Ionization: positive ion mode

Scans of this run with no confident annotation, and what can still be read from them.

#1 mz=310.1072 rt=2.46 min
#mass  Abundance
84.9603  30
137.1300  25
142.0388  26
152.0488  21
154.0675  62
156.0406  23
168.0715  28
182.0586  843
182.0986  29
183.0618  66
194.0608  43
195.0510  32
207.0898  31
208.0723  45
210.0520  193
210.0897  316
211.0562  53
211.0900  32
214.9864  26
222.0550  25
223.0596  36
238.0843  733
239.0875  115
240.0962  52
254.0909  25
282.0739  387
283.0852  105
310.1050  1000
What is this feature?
Ion C18H16NO4+, likely [M+H]+ of C18H15NO4; structure open. A better scan would help confirm this.
Chance of each structure for C18H15NO4 [M+H]+: ethyl 4-(1,3-dioxo-4H-isoquinolin-2-yl)benzoate, CCOC(=O)c1ccc(N2C(=O)Cc3ccccc3C2=O)cc1: 0.12; CCOC(=O)c1cnc2c(ccc3cc4c(cc32)OCCO4)c1: 0.04; ethyl N-(2-oxo-3-phenylchromen-7-yl)carbamate, CCOC(=O)Nc1ccc2cc(-c3ccccc3)c(=O)oc2c1: 0.03; not listed: 0.81
Assigned peaks: 182.0586 C12H8NO+; 194.0608 C13H8NO+; 210.0897 C14H12NO+; 238.0843 C15H12NO2+ loss of C3H4O2; 282.0739 C16H12NO4+ loss of C2H4; 283.0852 C16H13NO4+•; 310.1050 precursor

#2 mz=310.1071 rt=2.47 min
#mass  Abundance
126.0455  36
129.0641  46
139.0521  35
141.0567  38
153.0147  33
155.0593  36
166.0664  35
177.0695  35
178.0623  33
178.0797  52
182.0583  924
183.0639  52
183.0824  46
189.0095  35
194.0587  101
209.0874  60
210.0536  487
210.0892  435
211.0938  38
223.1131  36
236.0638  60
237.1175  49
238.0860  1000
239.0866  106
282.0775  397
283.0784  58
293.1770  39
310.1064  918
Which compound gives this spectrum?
Ion formula probably C18H16NO4+.
Assigned peaks: 182.0583 C9H10O4+•; 194.0587 C13H8NO+; 210.0536 C13H8NO2+; 238.0860 C15H12NO2+ loss of C3H4O2; 282.0775 C16H12NO4+ loss of C2H4; 310.1064 precursor

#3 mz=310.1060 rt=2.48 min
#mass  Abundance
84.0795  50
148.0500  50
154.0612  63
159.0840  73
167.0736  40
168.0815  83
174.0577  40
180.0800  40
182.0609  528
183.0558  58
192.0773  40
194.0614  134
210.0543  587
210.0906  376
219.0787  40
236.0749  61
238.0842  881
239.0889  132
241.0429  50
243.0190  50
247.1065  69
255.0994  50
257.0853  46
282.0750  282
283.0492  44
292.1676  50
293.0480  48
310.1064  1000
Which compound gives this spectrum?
Ion C18H16NO4+, likely [M+H]+ of C18H15NO4; structure open. A better scan would help confirm this.
Chance of each structure for C18H15NO4 [M+H]+: ethyl 4-(1,3-dioxo-4H-isoquinolin-2-yl)benzoate, CCOC(=O)c1ccc(N2C(=O)Cc3ccccc3C2=O)cc1: 0.12; CCOC(=O)c1cnc2c(ccc3cc4c(cc32)OCCO4)c1: 0.04; ethyl N-(2-oxo-3-phenylchromen-7-yl)carbamate, CCOC(=O)Nc1ccc2cc(-c3ccccc3)c(=O)oc2c1: 0.03; not listed: 0.81
Assigned peaks: 168.0815 C12H10N+; 180.0800 C13H10N+; 182.0609 C12H8NO+; 210.0543 C13H8NO2+; 210.0906 C14H12NO+; 219.0787 C16H11O+ loss of C2H5NO3; 282.0750 C16H12NO4+ loss of C2H4; 310.1064 precursor

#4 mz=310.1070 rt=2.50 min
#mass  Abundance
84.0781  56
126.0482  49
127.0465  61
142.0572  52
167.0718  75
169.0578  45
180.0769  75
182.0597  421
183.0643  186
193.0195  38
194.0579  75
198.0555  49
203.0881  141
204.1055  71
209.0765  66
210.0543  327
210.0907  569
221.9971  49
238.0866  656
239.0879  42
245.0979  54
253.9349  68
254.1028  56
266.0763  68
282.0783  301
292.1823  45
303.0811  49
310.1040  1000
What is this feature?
Ranked ion formulas (unconfirmed): C10H20N3O6S+ 0.09. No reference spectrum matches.

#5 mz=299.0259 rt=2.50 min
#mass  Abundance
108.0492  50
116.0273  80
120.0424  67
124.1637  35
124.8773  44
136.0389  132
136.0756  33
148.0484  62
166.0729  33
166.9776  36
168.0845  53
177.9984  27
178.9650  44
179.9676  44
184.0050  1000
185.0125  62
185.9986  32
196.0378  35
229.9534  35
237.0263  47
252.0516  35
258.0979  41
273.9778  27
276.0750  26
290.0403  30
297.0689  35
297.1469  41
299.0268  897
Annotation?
Ion C10H11N4O3S2+, likely [M+H]+ of C10H10N4O3S2; structure open.
Chance of each structure for C10H10N4O3S2 [M+H]+: Cc1nnc(NS(=O)(=O)c2ccc(NC=O)cc2)s1 (in silico): 0.11; 4-[(5-methyl-1,3,4-thiadiazol-2-yl)sulfamoyl]benzamide, Cc1nnc(NS(=O)(=O)c2ccc(C(N)=O)cc2)s1: 0.04; not listed: 0.85
Assigned peaks: 116.0273 C3H6N3S+; 136.0389 C7H6NO2+; 185.0125 C5H5N4O2S+; 237.0263 C9H9N4S2+ loss of CH2O3; 299.0268 precursor

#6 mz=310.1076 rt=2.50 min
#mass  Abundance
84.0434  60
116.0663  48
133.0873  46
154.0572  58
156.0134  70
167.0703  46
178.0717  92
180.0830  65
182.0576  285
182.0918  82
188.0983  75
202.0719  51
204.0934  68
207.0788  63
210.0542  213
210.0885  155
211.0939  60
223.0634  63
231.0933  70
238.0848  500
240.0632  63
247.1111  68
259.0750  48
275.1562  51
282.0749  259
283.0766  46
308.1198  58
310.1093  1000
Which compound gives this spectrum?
Ion C18H16NO4+, likely [M+H]+ of C18H15NO4; structure open.
Chance of each structure for C18H15NO4 [M+H]+: ethyl 4-(1,3-dioxo-4H-isoquinolin-2-yl)benzoate, CCOC(=O)c1ccc(N2C(=O)Cc3ccccc3C2=O)cc1: 0.14; CCOC(=O)c1cnc2c(ccc3cc4c(cc32)OCCO4)c1: 0.04; ethyl N-(2-oxo-3-phenylchromen-7-yl)carbamate, CCOC(=O)Nc1ccc2cc(-c3ccccc3)c(=O)oc2c1: 0.03; not listed: 0.79
Assigned peaks: 84.0434 C4H6NO+; 167.0703 C9H11O3+; 182.0576 C9H10O4+•; 204.0934 C16H12+•; 207.0788 C15H11O+; 210.0542 C13H8NO2+; 223.0634 C14H9NO2+•; 238.0848 C15H12NO2+ loss of C3H4O2; 282.0749 C16H12NO4+ loss of C2H4; 310.1093 precursor

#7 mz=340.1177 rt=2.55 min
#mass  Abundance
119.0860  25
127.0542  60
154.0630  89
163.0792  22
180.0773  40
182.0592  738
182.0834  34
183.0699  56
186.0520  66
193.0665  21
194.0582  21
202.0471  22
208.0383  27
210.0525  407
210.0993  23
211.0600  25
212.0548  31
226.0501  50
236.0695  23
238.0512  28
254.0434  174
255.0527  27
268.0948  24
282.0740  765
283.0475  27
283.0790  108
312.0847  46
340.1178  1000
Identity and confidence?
Ion formula probably C19H18NO5+.
Assigned peaks: 127.0542 C10H7+; 154.0630 C8H10O3+•; 182.0592 C12H8NO+; 210.0525 C10H10O5+•; 226.0501 C13H8NO3+; 254.0434 C14H8NO4+ loss of C5H10O; 282.0740 C16H12NO4+ loss of C3H6O; 312.0847 C17H14NO5+ loss of C2H4; 340.1178 precursor

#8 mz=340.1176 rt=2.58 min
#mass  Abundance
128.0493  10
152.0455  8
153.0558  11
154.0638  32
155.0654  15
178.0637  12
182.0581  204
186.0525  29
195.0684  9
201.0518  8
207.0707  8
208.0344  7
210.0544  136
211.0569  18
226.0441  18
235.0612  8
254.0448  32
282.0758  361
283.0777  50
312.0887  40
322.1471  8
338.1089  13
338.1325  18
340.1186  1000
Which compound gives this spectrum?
Ion formula probably C19H18NO5+.
Assigned peaks: 182.0581 C9H10O4+•; 210.0544 C13H8NO2+; 254.0448 C14H8NO4+ loss of C5H10O; 282.0758 C16H12NO4+ loss of C3H6O; 340.1186 precursor

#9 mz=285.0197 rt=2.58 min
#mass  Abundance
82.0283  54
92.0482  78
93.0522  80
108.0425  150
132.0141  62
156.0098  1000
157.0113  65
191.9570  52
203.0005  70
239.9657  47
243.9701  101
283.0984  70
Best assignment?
[M+H]+ of C10H9ClN4O2S; a weak lead is Sulfaclozine, Nc1ccc(S(=O)(=O)Nc2cncc(Cl)n2)cc1 or something close to it.
Chance of each structure for C10H9ClN4O2S [M+H]+: Sulfachloropyridazine, Nc1ccc(S(=O)(=O)Nc2ccc(Cl)nn2)cc1: 0.30; Sulfaclozine, Nc1ccc(S(=O)(=O)Nc2cncc(Cl)n2)cc1: 0.29; not listed: 0.41
Assigned peaks: 82.0283 C4H4NO+; 108.0425 C4H4N4+•; 156.0098 C4H4N4OS+•

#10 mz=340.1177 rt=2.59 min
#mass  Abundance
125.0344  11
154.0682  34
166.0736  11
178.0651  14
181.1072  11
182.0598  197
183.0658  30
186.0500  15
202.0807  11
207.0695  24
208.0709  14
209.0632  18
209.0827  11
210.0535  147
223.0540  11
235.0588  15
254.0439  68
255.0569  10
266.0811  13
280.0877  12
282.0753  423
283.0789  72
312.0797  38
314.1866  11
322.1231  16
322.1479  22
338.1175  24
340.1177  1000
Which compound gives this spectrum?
Ion formula probably C19H18NO5+.
Assigned peaks: 182.0598 C12H8NO+; 210.0535 C13H8NO2+; 254.0439 C14H8NO4+ loss of C5H10O; 282.0753 C16H12NO4+ loss of C3H6O; 340.1177 precursor

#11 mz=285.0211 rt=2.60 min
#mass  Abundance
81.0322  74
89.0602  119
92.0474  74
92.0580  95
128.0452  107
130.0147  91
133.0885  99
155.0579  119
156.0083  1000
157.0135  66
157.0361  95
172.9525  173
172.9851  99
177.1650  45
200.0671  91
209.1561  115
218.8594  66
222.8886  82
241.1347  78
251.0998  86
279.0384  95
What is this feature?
Likely Sulfachloropyridazine, Nc1ccc(S(=O)(=O)Nc2ccc(Cl)nn2)cc1 or a close isomer (C10H9ClN4O2S, [M+H]+).
Chance of each structure for C10H9ClN4O2S [M+H]+: Sulfachloropyridazine, Nc1ccc(S(=O)(=O)Nc2ccc(Cl)nn2)cc1: 0.33; Sulfaclozine, Nc1ccc(S(=O)(=O)Nc2cncc(Cl)n2)cc1: 0.24; not listed: 0.43
Assigned peaks: 128.0452 C4H6N3O2+; 172.9851 C4H2ClN4O2+

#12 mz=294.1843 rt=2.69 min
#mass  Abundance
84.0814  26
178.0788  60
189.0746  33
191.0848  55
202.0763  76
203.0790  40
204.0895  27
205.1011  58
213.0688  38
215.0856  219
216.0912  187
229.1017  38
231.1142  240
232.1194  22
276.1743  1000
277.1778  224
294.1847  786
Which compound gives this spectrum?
Ion formula probably C20H24NO+. A better scan would help confirm this.
Chance of each structure for C20H23NO [M+H]+: Amitriptylinoxide, C[N+](C)([O-])CCC=C1c2ccccc2CCc2ccccc21: 0.08; E-10-Hydroxyamitriptyline, CN(C)CCC=C1c2ccccc2CC(O)c2ccccc21: 0.03; not listed: 0.89
Assigned peaks: 191.0848 C15H11+; 205.1011 C16H13+ loss of C4H11NO; 276.1743 C20H22N+ loss of H2O; 294.1847 precursor

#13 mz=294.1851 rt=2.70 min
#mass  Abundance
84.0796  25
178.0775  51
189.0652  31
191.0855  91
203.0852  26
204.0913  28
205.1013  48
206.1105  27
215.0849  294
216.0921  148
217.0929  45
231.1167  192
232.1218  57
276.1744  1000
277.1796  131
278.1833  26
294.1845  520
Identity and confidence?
[M+H]+ of C20H23NO; best candidate, uncertain: E-10-Hydroxyamitriptyline, CN(C)CCC=C1c2ccccc2CC(O)c2ccccc21.
Chance of each structure for C20H23NO [M+H]+: E-10-Hydroxyamitriptyline, CN(C)CCC=C1c2ccccc2CC(O)c2ccccc21: 0.70; CN(C)CCCC1(O)c2ccccc2C=Cc2ccccc21: 0.04; CN(C)CCCC1(O)C=c2ccccc2=Cc2ccccc21: 0.03; not listed: 0.23
Assigned peaks: 191.0855 C15H11+; 205.1013 C16H13+ loss of C4H11NO; 216.0921 C17H12+•; 231.1167 C18H15+ loss of C2H9NO; 276.1744 C20H22N+ loss of H2O; 294.1845 precursor

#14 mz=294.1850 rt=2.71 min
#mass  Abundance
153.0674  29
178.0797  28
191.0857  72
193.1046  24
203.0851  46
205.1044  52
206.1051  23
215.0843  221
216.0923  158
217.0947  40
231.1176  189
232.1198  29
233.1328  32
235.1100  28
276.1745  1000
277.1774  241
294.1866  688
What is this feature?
[M+H]+ of C20H23NO; best candidate, uncertain: E-10-Hydroxyamitriptyline, CN(C)CCC=C1c2ccccc2CC(O)c2ccccc21.
Chance of each structure for C20H23NO [M+H]+: E-10-Hydroxyamitriptyline, CN(C)CCC=C1c2ccccc2CC(O)c2ccccc21: 0.69; CN(C)CCCC1(O)c2ccccc2C=Cc2ccccc21: 0.04; CN(C)CCCC1(O)C=c2ccccc2=Cc2ccccc21: 0.03; not listed: 0.24
Assigned peaks: 191.0857 C15H11+; 216.0923 C17H12+•; 231.1176 C18H15+ loss of C2H9NO; 276.1745 C20H22N+ loss of H2O; 294.1866 precursor

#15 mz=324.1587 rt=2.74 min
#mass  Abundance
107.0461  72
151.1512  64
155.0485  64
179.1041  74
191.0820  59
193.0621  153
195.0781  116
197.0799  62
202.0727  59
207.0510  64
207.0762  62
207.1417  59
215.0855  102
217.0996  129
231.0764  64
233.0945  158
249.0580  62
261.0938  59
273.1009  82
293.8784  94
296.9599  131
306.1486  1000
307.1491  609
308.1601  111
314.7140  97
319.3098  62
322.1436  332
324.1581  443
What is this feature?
Precursor loses H2O to 306.1486, C3H9NO2 to 233.0945. No confident formula. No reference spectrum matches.

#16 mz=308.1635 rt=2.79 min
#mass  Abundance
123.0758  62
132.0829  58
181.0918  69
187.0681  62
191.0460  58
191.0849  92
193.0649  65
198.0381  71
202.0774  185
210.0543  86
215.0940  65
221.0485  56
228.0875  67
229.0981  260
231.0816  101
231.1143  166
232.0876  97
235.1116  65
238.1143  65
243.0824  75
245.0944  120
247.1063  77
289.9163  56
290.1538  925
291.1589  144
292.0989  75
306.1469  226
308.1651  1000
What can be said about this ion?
Precursor loses H2O to 290.1538. Ranked ion formulas (unconfirmed): C20H22NO2+ 0.95. Top candidate: [M+H]+ of C20H21NO2. Under C20H22NO2+: main product ions: 290.1538 C20H20NO+, 245.0944 C18H13O+, 235.1116 C17H15O+, 231.0816 C17H11O+, 210.0543 C13H8NO2+, 193.0649 C14H9O+, 191.0849 C15H11+. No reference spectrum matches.

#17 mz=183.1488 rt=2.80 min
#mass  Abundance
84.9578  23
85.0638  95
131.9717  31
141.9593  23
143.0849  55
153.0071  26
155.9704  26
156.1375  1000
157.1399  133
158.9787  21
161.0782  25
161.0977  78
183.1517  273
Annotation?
Ion C10H19N2O+, likely [M+H]+ of C10H18N2O; structure open. A better scan would help confirm this.
Assigned peaks: 85.0638 C5H9O+ loss of C5H10N2; 156.1375 C9H18NO+ loss of HCN

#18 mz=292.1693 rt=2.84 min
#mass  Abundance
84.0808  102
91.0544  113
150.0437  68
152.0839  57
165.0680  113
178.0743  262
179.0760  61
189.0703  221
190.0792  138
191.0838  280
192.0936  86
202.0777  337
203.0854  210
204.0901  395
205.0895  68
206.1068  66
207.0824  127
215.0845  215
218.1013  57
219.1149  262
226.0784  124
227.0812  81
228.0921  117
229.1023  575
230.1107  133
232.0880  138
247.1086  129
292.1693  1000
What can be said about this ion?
Ion C20H22NO+, likely [M+H]+ of C20H21NO; structure open.

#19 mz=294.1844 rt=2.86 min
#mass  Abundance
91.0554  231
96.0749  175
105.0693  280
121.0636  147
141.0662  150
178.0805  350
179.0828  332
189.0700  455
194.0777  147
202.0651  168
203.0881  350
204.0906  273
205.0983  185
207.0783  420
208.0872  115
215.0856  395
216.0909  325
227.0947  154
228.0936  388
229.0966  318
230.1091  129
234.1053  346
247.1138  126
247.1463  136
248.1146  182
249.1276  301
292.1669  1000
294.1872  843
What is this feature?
Ion formula probably C20H24NO+. Much of the strong signal is not assigned to this ion.
